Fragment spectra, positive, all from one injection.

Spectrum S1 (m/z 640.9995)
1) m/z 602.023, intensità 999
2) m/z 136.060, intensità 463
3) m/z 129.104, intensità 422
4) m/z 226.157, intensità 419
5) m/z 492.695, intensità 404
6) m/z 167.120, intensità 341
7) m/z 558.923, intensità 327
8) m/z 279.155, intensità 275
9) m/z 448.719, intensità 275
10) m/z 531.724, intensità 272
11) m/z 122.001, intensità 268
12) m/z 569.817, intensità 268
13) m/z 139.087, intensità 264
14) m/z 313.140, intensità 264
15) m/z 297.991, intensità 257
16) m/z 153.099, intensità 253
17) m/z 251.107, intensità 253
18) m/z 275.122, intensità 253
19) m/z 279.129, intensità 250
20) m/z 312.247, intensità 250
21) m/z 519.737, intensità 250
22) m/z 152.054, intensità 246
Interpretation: Small ions: 139.087 C7H11N2O+. Formula: undetermined. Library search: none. Observed at 157 s.

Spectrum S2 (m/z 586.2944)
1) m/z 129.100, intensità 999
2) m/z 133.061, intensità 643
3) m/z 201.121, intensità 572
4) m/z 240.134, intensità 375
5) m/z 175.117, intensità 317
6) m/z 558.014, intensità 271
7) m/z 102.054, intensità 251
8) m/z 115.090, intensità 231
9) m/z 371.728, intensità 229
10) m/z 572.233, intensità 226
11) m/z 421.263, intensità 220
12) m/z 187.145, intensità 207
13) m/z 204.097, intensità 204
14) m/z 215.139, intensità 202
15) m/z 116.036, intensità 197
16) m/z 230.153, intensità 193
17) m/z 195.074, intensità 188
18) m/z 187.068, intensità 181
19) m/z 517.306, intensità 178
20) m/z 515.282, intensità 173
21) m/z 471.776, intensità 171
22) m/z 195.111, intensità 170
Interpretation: Small ions: 102.054 C4H8NO2+. Formula: undetermined. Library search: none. Observed at 175 s.

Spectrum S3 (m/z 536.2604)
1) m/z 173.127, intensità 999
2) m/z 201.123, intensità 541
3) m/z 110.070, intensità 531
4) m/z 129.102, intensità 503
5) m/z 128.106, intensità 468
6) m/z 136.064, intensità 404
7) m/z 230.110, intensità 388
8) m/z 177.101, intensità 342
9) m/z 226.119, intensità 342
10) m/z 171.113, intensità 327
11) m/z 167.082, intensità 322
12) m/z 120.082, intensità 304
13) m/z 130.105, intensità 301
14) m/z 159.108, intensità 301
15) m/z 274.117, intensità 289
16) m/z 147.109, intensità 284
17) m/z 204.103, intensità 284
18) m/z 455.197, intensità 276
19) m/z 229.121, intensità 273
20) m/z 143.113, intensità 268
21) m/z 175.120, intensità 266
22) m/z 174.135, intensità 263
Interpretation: Small ions: 110.070 C5H8N3+. Commonly read as 110.070 (histidine immonium), though other structures fit. Formula: undetermined. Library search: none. Observed at 176 s.

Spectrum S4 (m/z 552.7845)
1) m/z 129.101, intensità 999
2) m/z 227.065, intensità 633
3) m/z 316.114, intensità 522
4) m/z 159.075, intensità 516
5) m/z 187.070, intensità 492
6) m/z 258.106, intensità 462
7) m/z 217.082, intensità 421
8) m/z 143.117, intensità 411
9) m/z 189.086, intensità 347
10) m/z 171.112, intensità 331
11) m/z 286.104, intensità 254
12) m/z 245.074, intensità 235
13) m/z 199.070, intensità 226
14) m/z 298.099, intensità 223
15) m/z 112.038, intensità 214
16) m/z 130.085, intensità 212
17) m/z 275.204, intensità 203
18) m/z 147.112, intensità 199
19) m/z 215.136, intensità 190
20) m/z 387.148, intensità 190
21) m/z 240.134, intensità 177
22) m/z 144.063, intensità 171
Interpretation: Small ions: 159.075 C6H11N2O3+, 147.112 C6H15N2O2+, 112.038 C5H6NO2+. Formula: undetermined. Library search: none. Observed at 200 s.

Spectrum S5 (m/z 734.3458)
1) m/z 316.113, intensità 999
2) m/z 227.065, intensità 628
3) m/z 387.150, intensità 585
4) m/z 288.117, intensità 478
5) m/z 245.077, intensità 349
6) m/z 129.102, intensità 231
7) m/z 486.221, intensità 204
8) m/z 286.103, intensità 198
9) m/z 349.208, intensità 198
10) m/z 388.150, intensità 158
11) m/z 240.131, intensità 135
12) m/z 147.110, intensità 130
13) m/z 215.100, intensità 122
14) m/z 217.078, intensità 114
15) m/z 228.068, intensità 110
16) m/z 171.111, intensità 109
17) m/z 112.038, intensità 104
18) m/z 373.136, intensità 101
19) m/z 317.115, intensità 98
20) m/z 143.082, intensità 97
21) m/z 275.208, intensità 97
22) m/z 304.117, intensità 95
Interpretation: Small ions: 112.038 C5H6NO2+. Formula: undetermined. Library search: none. Observed at 200 s.

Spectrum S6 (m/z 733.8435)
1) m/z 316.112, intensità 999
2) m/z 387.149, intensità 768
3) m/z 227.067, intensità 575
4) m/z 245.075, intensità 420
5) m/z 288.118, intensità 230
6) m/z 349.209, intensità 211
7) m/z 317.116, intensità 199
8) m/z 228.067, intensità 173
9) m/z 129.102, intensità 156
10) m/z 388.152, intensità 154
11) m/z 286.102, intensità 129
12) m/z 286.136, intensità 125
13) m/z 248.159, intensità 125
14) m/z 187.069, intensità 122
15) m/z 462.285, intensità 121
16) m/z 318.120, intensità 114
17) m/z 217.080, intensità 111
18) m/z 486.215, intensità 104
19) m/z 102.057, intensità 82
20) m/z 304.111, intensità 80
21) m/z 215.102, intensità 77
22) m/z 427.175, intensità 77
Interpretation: Formula: undetermined. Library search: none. Observed at 201 s.

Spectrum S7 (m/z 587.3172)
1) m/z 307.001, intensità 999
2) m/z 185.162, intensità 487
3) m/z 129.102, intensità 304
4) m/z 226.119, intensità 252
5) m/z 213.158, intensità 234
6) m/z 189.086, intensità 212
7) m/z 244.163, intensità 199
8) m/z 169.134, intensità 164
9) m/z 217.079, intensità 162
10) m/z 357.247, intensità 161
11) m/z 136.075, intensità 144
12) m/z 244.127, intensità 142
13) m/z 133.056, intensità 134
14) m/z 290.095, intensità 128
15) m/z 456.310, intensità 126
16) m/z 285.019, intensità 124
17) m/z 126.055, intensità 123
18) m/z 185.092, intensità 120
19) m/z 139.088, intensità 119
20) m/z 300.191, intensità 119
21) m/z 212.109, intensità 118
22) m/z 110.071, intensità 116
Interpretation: Small ions: 169.134 C9H17N2O+, 126.055 C6H8NO2+. Formula: undetermined. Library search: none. Observed at 208 s.

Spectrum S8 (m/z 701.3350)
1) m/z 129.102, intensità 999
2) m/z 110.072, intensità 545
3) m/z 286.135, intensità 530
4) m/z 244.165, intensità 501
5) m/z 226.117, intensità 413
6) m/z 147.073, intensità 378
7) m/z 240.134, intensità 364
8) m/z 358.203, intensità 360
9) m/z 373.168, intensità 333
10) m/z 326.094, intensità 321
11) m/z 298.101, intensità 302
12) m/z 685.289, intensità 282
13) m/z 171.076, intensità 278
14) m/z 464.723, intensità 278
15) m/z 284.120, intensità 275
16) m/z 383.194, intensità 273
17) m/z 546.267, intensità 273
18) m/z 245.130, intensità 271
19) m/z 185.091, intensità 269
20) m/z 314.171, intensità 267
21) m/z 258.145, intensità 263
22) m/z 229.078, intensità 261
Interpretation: Formula: undetermined. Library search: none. Observed at 212 s.

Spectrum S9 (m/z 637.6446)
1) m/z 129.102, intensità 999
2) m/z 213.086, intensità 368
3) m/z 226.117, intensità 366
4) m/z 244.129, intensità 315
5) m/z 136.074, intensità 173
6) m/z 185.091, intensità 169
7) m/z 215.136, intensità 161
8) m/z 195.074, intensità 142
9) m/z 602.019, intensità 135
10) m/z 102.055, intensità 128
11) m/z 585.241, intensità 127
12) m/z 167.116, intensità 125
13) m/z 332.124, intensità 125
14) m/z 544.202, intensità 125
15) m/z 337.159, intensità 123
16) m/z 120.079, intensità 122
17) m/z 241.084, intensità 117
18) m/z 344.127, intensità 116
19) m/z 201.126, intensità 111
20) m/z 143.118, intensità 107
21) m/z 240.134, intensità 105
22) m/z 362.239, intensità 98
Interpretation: Small ions: 143.118 C7H15N2O+, 102.055 C4H8NO2+. Formula: undetermined. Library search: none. Observed at 222 s.

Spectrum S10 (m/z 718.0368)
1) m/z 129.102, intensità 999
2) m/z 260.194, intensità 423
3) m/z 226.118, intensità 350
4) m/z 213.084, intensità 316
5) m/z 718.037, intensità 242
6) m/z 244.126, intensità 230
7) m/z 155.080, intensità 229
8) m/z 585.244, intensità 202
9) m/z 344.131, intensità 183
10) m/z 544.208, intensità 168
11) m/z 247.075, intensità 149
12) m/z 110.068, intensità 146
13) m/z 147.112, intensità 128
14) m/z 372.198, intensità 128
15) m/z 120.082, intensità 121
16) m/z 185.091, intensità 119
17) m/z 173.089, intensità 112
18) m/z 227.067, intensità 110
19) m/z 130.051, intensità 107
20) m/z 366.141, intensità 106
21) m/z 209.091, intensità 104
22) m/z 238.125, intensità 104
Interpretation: Small ions: 147.112 C6H15N2O2+. Formula: undetermined. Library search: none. Observed at 227 s.

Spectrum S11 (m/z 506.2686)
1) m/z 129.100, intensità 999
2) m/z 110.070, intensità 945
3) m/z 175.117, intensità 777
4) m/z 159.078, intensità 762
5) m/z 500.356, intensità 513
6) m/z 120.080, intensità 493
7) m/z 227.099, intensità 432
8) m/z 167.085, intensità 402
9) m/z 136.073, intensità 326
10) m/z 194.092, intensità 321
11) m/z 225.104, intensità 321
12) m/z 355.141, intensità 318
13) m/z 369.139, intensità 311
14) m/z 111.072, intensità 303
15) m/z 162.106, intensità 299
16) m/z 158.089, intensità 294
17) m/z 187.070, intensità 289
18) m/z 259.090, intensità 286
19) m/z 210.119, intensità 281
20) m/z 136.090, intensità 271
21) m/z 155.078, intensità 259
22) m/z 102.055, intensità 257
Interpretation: Small ions: 102.055 C4H8NO2+. Formula: undetermined. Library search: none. Observed at 229 s.

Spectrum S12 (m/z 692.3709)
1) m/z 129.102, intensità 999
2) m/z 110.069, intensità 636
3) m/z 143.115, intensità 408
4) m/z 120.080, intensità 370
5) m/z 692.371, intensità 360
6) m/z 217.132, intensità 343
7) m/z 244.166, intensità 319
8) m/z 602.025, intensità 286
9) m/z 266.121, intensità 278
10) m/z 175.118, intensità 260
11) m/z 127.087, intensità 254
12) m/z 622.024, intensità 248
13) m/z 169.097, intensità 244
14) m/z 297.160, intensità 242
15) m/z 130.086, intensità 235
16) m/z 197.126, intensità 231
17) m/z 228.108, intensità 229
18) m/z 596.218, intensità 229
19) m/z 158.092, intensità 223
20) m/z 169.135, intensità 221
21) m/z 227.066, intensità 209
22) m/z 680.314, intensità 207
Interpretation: Formula: undetermined. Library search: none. Observed at 229 s.

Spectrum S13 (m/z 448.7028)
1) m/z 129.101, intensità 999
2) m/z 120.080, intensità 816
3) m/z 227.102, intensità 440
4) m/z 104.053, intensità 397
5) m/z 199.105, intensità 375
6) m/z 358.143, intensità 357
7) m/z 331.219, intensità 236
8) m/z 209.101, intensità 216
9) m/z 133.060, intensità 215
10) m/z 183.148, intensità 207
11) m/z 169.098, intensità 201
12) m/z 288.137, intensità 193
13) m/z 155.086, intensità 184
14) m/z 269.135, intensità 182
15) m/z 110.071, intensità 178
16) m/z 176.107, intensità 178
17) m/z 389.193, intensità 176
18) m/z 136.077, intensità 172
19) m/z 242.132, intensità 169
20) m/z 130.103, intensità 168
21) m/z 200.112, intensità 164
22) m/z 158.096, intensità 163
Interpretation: Small ions: 158.096 C11H12N+. Formula: undetermined. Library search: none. Observed at 232 s.

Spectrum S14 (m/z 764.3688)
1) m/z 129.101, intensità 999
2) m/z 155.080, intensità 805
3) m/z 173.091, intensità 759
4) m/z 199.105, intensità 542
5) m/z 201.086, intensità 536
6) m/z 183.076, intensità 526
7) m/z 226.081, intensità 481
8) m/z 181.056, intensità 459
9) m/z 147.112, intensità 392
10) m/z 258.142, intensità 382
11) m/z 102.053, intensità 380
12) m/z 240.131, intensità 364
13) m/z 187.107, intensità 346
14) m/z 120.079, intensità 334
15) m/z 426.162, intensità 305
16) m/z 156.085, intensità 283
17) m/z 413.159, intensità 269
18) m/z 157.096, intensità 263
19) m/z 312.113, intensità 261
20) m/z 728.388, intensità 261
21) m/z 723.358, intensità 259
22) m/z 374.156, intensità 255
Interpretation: Mass differences fit HCl to 728.388. Small ions: 173.091 C7H13N2O3+, 147.112 C6H15N2O2+, 102.053 C4H8NO2+. Formula: undetermined. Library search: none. Observed at 251 s.

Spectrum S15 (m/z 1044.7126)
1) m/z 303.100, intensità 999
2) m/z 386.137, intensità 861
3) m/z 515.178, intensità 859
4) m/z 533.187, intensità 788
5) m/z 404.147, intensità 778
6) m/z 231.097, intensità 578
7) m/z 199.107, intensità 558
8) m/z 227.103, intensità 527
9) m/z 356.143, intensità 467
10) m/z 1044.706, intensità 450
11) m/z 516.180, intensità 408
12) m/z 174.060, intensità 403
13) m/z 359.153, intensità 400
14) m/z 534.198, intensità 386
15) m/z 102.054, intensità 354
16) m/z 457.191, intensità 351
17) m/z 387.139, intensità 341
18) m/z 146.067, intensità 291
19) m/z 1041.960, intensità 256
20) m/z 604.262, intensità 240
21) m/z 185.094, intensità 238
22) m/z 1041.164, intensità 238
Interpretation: Small ions: 102.054 C4H8NO2+. Formula: undetermined. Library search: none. Observed at 253 s.

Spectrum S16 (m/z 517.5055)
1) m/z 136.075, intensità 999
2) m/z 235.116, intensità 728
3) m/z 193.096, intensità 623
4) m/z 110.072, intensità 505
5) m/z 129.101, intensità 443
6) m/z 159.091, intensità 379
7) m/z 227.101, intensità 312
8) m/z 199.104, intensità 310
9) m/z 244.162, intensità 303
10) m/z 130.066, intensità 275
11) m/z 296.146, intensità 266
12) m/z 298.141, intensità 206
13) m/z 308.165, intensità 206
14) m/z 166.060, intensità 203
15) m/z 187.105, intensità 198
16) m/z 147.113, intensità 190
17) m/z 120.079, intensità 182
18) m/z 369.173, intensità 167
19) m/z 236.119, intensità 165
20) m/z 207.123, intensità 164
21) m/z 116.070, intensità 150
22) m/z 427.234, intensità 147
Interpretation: Small ions: 159.091 C10H11N2+, 116.070 C5H10NO2+. Commonly read as 159.091 (tryptophan immonium), though other structures fit. Formula: undetermined. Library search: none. Observed at 254 s.

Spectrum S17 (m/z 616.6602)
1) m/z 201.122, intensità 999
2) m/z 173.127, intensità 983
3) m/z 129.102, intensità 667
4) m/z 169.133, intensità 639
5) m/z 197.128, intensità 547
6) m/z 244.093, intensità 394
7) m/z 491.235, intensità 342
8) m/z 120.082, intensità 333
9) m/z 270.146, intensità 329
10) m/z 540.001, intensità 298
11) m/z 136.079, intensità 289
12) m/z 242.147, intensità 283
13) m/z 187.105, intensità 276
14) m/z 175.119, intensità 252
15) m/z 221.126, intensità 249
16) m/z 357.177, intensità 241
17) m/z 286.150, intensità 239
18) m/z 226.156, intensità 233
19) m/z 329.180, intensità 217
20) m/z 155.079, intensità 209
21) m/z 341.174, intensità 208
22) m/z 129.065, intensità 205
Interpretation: Small ions: 169.133 C9H17N2O+, 129.065 C5H9N2O2+. Formula: undetermined. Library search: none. Observed at 260 s.

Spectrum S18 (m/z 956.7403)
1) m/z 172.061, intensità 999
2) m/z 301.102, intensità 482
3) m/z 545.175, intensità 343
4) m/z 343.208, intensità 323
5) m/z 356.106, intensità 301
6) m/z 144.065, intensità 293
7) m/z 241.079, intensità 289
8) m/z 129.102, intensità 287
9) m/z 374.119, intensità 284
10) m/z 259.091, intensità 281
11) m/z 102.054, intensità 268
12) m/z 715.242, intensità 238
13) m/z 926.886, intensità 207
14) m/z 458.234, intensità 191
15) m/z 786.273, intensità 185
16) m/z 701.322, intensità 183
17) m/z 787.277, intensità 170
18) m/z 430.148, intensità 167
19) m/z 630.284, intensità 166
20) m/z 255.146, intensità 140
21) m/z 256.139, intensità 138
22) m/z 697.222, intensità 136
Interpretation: Small ions: 144.065 C6H10NO3+, 102.054 C4H8NO2+. Formula: undetermined. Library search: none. Observed at 265 s.

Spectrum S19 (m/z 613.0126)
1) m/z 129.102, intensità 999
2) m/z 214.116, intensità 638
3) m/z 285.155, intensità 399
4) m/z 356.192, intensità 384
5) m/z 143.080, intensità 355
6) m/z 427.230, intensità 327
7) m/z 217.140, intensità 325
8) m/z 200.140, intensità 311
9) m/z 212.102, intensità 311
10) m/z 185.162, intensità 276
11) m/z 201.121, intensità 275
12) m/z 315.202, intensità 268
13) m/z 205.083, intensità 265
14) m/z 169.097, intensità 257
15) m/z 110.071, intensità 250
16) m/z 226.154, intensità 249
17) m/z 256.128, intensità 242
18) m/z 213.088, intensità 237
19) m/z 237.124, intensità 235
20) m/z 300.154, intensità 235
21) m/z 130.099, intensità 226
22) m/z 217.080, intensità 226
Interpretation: Small ions: 143.080 C6H11N2O2+. Formula: undetermined. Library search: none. Observed at 267 s.

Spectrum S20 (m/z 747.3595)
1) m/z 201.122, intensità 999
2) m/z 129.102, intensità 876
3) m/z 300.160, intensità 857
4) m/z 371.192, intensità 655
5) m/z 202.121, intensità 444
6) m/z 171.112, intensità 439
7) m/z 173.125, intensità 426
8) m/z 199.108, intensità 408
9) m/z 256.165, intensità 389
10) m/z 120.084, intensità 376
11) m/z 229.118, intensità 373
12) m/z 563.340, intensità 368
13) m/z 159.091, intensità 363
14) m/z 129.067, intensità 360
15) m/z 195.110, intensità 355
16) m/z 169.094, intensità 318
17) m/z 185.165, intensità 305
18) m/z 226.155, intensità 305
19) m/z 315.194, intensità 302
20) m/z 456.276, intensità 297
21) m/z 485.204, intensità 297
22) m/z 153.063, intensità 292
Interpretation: Small ions: 159.091 C10H11N2+. Commonly read as 159.091 (tryptophan immonium), though other structures fit. Formula: undetermined. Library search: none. Observed at 270 s.

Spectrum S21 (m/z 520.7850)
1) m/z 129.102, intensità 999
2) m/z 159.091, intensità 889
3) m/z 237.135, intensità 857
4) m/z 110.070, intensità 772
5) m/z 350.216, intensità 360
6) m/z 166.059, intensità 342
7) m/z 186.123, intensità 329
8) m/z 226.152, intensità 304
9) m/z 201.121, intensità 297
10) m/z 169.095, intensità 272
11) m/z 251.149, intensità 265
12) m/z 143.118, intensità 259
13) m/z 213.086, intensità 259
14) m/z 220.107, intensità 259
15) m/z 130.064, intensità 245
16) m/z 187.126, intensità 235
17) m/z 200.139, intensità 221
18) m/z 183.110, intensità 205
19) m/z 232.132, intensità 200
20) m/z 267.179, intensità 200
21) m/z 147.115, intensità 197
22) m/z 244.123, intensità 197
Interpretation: Small ions: 159.091 C10H11N2+, 143.118 C7H15N2O+, 130.064 C9H8N+, 110.070 C5H8N3+. Commonly read as 159.091 (tryptophan immonium), 130.064 (indole methylene), 110.070 (histidine immonium), though other structures fit. Formula: undetermined. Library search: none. Observed at 272 s.

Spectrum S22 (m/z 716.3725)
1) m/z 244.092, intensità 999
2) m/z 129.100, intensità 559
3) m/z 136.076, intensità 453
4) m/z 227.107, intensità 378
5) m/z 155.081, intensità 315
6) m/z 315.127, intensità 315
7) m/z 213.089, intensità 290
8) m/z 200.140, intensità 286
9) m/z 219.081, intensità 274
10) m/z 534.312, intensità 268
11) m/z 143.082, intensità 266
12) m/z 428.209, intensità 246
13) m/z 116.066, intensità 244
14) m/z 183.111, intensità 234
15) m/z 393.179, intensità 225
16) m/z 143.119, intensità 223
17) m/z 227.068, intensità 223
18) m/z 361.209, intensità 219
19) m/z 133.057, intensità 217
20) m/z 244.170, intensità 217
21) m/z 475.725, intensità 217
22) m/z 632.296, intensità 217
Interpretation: Small ions: 136.076 C8H10NO+. Commonly read as 136.076 (tyrosine immonium), though other structures fit. Formula: undetermined. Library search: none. Observed at 274 s.

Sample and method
Organism: Homo sapiens
Instrument: maXis
Sample: method: aqueous extract, maXis; material: gastrointestinal mucosal biopsy or stool
Data set: Human dataset
Tags: Human, Gastrointestinal tract
